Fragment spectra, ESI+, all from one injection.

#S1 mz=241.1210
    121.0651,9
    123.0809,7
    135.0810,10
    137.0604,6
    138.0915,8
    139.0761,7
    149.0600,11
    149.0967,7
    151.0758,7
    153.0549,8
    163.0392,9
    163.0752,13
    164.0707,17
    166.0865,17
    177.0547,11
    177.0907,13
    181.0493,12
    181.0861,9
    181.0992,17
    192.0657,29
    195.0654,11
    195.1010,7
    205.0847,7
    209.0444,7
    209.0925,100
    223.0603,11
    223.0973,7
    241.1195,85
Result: Losses from the precursor: C6H6 to 163.0752. Fragments with one fitting formula: 149.0967 C10H13O+, 135.0810 C9H11O+. RT 2.7 min.

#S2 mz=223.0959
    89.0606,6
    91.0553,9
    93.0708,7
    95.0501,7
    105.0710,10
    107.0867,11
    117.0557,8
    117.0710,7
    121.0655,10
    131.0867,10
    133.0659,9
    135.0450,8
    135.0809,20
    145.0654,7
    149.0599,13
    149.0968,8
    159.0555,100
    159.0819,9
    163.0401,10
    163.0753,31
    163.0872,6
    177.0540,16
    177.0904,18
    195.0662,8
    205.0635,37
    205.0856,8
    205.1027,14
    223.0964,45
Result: Ion C12H15O4+, likely [M+H]+ of C12H14O4; structure open. RT 2.7 min.

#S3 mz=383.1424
    95.0498,47 (C6H7O+)
    99.0448,38 (C5H7O2+)
    101.0603,34 (C5H9O2+)
    153.0551,34 (C8H9O3+)
    159.0805,30 (C11H11O+)
    164.0708,31 (C9H10NO2+)
    172.0976,39 (C8H14NO3+)
    180.0668,30 (C9H10NO3+)
    187.0761,39 (C12H11O2+)
    189.0546,29 (C11H9O3+)
    227.0710,32 (C14H11O3+)
    231.1018,30 (C14H15O3+)
    245.0818,31 (C14H13O4+)
    287.0548,32 (C15H11O6+)
    291.0944,32
    301.0738,32
    305.1069,44
    307.1285,32 (C15H19N2O5+)
    319.0840,51 (C16H15O7+)
    319.1226,37
    329.0656,32
    333.1061,48
    347.0784,30
    347.1173,40
    351.1171,81
    351.1569,41
    365.1326,100
    365.1743,60
Result: Ion formula probably C17H23N2O8+. A better scan would help confirm this. Confidence 0.71. RT 2.8 min.

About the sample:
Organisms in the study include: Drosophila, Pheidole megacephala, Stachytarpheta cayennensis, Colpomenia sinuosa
Acquired on: Q Exactive
Preparation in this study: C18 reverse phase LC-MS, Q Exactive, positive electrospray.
Material: seawater dissolved organic matter
Method: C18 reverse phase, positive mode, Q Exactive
Latitude and longitude as deposited: 21.64 N, 158.06 W
Extract: methanol (100%)
Project: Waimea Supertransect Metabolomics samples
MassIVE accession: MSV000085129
